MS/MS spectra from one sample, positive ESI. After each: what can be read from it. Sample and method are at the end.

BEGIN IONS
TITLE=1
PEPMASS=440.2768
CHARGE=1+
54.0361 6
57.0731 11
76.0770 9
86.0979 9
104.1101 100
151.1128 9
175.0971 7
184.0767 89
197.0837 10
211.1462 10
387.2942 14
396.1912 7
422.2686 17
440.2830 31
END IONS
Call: The ion is C20H43NO7P+. Retention 10.2 min.

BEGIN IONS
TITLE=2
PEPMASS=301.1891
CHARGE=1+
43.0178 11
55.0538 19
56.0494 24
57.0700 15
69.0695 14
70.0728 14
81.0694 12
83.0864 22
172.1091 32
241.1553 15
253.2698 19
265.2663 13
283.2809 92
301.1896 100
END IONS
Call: Fragments with one fitting formula: 81.0694 C6H9+, 69.0695 C5H9+, 57.0700 C4H9+, 56.0494 C3H6N+, 55.0538 C4H7+, 43.0178 C2H3O+. Retention 10.2 min.

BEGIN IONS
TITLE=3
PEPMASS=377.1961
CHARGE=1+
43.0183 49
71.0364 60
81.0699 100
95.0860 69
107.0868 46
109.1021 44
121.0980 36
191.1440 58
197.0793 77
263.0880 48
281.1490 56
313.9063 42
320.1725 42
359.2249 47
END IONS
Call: Best ion formula, uncertain: C21H29O6+. Retention 10.3 min.

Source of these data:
Sample origin: Homo sapiens
Mass spectrometer: 6545 Q-TOF LC/MS
Sample: dose: 5 uL injection; method: reversed-phase LC
Study: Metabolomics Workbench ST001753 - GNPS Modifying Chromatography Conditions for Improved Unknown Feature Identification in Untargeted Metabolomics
